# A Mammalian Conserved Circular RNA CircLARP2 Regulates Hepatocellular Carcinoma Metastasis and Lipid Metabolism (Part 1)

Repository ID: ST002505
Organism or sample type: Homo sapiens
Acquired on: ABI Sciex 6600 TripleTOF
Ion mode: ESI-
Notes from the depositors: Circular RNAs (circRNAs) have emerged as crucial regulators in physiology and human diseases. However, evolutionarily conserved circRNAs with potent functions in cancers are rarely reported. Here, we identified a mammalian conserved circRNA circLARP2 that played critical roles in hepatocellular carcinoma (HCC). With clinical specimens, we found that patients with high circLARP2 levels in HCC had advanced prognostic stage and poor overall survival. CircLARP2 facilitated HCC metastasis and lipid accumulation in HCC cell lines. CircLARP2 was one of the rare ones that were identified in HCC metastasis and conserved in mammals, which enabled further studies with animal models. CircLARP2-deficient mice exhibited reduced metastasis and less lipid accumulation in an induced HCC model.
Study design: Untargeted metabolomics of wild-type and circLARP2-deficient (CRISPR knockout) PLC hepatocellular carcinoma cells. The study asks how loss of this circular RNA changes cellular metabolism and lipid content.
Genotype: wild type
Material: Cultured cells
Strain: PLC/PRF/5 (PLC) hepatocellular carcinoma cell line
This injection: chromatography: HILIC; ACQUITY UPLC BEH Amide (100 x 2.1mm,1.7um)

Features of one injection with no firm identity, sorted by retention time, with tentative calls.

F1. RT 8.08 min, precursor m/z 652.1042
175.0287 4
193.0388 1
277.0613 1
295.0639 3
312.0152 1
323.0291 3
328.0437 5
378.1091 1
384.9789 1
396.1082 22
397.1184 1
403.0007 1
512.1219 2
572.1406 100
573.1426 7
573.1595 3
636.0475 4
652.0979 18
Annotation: Ion formula C20H30NO21S-; adduct and structure open. Much of the strong signal is not assigned to this ion.

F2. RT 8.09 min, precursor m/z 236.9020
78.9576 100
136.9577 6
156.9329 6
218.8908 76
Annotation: Reads as inorganic or metal-containing ion.

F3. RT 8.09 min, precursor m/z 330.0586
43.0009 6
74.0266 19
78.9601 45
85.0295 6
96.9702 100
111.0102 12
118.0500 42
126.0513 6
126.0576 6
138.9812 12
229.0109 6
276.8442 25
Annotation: Reads as inorganic or metal-containing ion.

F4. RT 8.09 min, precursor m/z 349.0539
42.0042 3
59.0115 3
62.9680 3
78.9601 37 O3P-
96.9688 100 H2O4P-
101.0244 15 C4H5O3-
113.0283 3
128.0357 6
138.9812 6 C2H4O5P-
158.9247 3
236.9029 3
Annotation: Likely formula C9H19O12P ([M-H]-, ion C9H18O12P-).

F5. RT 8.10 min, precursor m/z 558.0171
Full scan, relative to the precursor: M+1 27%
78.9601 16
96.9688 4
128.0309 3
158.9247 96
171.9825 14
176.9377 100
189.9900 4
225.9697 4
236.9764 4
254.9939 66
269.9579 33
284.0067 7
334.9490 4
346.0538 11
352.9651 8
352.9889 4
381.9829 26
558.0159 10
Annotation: Reads as inorganic or metal-containing ion.

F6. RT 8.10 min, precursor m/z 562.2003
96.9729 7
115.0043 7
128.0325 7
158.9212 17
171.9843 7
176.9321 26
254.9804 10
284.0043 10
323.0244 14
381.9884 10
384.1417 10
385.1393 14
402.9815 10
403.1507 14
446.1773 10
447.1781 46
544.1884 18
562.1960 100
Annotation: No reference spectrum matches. No confident formula. Losses from the precursor: H2O to 544.1884. By mass alone: 115.0043 C4H3O4-.

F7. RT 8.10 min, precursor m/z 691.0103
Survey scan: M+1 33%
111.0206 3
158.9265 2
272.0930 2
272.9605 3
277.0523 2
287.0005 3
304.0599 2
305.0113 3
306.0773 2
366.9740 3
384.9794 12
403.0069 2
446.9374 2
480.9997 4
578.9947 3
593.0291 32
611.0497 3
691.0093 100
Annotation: Ion formula probably C17H20F3N2O20P2-. Another ion of the same compound would help confirm this.

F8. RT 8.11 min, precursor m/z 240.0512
78.9601 50
80.9641 50
110.0249 100 C5H4NO2- (loss of C5H6O4)
Annotation: Ion formula probably C10H10NO6-.

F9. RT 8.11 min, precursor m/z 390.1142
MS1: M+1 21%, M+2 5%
71.0160 6
78.9601 8
96.9687 25
109.0411 8 C5H5N2O-
115.0058 27
127.0502 36 C5H7N2O2-
128.0372 100
132.0317 16 C4H6NO4-
145.0610 28 C5H9N2O3-
146.0459 14 C5H8NO4-
194.0906 9
199.0729 15 C8H11N2O4- (loss of C6H9NO6)
238.0851 42
239.0682 12 C10H11N2O5- (loss of C4H9NO5)
243.0650 9
257.0734 9
274.1061 39 C10H16N3O6- (loss of C4H4O4)
275.0910 9
Annotation: Tentatively Glu-Glu-Asp, NC(CCC(=O)O)C(=O)NC(CCC(=O)O)C(=O)NC(CC(=O)O)C(=O)O or a related isomer (C14H21N3O10, [M-H]-).
Structure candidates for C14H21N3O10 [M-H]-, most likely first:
- Glu-Glu-Asp, NC(CCC(=O)O)C(=O)NC(CCC(=O)O)C(=O)NC(CC(=O)O)C(=O)O 12%
- other 88%

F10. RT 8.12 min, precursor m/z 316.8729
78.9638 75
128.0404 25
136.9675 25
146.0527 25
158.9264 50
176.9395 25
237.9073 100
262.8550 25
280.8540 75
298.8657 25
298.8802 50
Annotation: Reads as inorganic or metal-containing ion.

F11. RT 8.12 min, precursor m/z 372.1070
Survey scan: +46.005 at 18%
78.9638 67
96.9687 67
127.0549 100 C10H7-
128.0372 67
145.0593 67
145.0982 33 C6H13N2O2-
146.0442 33 C5H8NO4-
212.1394 33
238.0742 67 C11H12NO5- (loss of C3H6N2O4)
238.0829 33 C10H12N3O4- (loss of C4H6O5)
239.0682 33 C10H11N2O5- (loss of C4H7NO4)
243.0431 67 C12H7N2O4- (loss of C2H11NO5)
274.1456 33
Annotation: Ion formula probably C14H18N3O9-. Another ion of the same compound would help confirm this.

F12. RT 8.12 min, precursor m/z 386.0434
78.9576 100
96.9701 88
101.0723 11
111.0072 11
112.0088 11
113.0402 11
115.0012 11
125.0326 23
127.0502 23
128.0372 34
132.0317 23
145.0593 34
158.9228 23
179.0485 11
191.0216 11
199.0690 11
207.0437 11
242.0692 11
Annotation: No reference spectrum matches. No confident formula. By mass alone: 113.0402 C9H5-, 101.0723 C4H9N2O-.

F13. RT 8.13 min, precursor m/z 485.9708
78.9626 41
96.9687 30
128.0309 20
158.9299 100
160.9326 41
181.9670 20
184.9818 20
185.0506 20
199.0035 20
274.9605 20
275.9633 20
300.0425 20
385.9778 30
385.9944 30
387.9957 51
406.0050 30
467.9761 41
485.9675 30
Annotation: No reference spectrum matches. No confident formula. Losses from the precursor: HPO3 to 406.0050, H3PO4 to 387.9957. The spectrum may be mixed.

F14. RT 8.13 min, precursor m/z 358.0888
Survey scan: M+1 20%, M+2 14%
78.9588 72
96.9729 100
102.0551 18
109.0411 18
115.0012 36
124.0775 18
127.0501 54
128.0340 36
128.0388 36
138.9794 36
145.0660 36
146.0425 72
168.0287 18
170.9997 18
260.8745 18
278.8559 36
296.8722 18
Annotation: Ion formula C13H16N3O9-; adduct and structure open. Another ion of the same compound would help confirm this.

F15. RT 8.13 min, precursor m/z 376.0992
41.9978 6 CNO-
71.0125 6
78.9588 6
96.0094 19 C4H2NO2-
96.9673 12
101.0709 9 C4H9N2O-
109.0381 12
114.0193 9 C4H4NO3-
115.0042 15 C4H3O4-
127.0501 48 C5H7N2O2-
128.0340 21 C5H6NO3-
131.0454 9 C4H7N2O3-
132.0316 16 C4H6NO4-
145.0626 100 C5H9N2O3-
146.0509 9
168.0305 12 C7H6NO4-
180.0765 9 C8H10N3O2- (loss of C5H8O8)
242.0758 9
Annotation: Likely formula C13H19N3O10 ([M-H]-, ion C13H18N3O10-). A better scan would help confirm this.
Structure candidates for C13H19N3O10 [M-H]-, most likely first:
- Glu-Asp-Asp, NC(CCC(=O)O)C(=O)NC(CC(=O)O)C(=O)NC(CC(=O)O)C(=O)O 17%
- NC(CCC(=O)NC(CC(=O)O)C(=O)NC(CC(=O)O)C(=O)O)C(=O)O (in silico) 14%
- other 69%

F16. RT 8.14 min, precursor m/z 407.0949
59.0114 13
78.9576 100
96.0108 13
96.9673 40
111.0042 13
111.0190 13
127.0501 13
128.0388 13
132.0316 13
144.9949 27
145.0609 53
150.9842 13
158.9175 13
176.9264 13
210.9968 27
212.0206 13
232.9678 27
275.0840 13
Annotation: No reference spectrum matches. No confident formula. By mass alone: 145.0609 C5H9N2O3-, 111.0190 C4H3N2O2-. The spectrum may be mixed.

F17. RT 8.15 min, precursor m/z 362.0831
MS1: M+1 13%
71.0125 10
78.9626 69
87.0562 19 C3H7N2O-
88.0436 10
95.0262 19 C4H3N2O-
96.0067 29
96.9687 48
113.0327 90
114.0223 19
114.9967 19
128.0340 29 C5H6NO3-
131.0454 100 C4H7N2O3-
132.0284 39
134.0283 10
168.0287 29 C7H6NO4- (loss of C5H10N2O6)
210.0488 29
212.0206 19 C8H6NO6- (loss of C4H10N2O4)
228.0612 19 C8H10N3O5- (loss of C4H6O5)
Annotation: Likely formula C12H17N3O10 ([M-H]-, ion C12H16N3O10-). A better scan would help confirm this.
Structure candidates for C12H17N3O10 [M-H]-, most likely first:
- Asp-Asp-Asp, NC(CC(=O)O)C(=O)NC(CC(=O)O)C(=O)NC(CC(=O)O)C(=O)O 41%
- other 59%

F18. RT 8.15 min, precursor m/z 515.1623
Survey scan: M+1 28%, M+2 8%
78.9626 11
97.0434 8
105.9975 14
120.0122 11
128.0356 100 C5H6NO3-
134.0511 11
143.0456 33 C5H7N2O3-
175.0177 26
175.0251 11
179.0428 14
239.0660 36 C10H11N2O5-
254.0790 16 C10H12N3O5-
272.0905 19
304.0695 22
306.0696 14 C7H16NO12-
328.0413 11 C11H10N3O9- (loss of C9H17NO3)
497.1418 14
515.1666 16 C20H27N4O12- precursor
Annotation: Likely formula C20H28N4O12 ([M-H]-, ion C20H27N4O12-). A better scan would help confirm this.
Structure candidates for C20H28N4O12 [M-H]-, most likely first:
- O=C(O)CCC(NC(=O)C(CCC(=O)O)NC(=O)C(CCC(=O)O)NC(=O)C1CCC(=O)N1)C(=O)O (in silico) 10%
- O=C(O)CCC1NC(=O)C(CCC(=O)O)NC(=O)C(CCC(=O)O)NC(=O)C(CCC(=O)O)NC1=O (in silico) 5%
- other 85%

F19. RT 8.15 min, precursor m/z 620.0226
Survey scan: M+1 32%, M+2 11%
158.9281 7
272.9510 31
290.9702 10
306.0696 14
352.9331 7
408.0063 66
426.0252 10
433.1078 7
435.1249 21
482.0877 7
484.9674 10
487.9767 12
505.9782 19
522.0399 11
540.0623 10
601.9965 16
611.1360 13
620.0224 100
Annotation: Ion formula probably C15H21N5O16P3-.

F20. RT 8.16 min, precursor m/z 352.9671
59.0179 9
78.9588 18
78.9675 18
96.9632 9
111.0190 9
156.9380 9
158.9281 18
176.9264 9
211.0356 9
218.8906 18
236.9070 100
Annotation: Reads as inorganic or metal-containing ion.

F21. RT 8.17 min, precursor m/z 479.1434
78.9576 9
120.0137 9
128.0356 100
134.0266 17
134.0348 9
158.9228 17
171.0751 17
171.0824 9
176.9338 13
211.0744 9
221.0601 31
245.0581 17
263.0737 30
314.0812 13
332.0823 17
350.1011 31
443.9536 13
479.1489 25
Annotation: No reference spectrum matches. Formula candidates: C21H27N4O5S2- (87% of fragment height). Losses from the precursor: C5H7NO3 to 350.1011.

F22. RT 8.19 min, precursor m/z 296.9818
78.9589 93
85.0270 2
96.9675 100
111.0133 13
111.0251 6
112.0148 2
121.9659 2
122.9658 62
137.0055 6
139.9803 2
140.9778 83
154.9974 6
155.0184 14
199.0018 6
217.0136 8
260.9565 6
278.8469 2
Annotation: Reads as inorganic or metal-containing ion.

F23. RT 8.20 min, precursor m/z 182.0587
62.9657 6
78.7168 6
78.9588 100 O3P- (loss of C5H13NO)
Annotation: Likely formula C5H14NO4P ([M-H]-, ion C5H13NO4P-).
Structure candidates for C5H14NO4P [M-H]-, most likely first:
- 2-(propylamino)ethyl dihydrogen phosphate, CCCNCCOP(=O)(O)O (in silico) 7%
- Phosphocholine, C[N+](C)(C)CCOP(=O)([O-])O 6%
- other 87%

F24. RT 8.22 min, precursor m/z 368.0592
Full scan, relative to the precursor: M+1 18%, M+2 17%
41.9996 13 CNO-
64.9524 6 HS2-
71.9927 6 C2H2NS-
74.0048 72
78.9588 6
86.0275 26
96.9729 6
114.0554 6 C5H8NO2-
120.0106 10
125.0750 6
127.0850 10
128.0356 100 C5H6NO3-
151.9838 33
153.0667 6 C7H9N2O2-
169.0631 16 C7H9N2O3- (loss of C4H9NO4S2)
171.0769 59 C7H11N2O3- (loss of C4H7NO4S2)
215.0740 6 C10H15O3S- (loss of CH3N3O4S)
249.0512 10 C11H9N2O5- (loss of H9NO2S2)
Annotation: [M-H]- of C11H19N3O7S2; best candidate, uncertain: NC(CCC(=O)NC(CSSCC(N)C(=O)O)C(=O)O)C(=O)O.
Structure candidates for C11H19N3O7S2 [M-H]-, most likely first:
- NC(CCC(=O)NC(CSSCC(N)C(=O)O)C(=O)O)C(=O)O 63%
- gamma-glutamylcystine, NC(CCC(=O)C(SSCC(N)C(=O)O)C(N)C(=O)O)C(=O)O 5%
- other 32%

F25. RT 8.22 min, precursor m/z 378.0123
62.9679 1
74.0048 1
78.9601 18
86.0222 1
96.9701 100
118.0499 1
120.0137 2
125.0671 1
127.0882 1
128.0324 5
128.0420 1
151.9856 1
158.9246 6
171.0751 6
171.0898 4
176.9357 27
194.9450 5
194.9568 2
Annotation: Reads as inorganic or metal-containing ion.
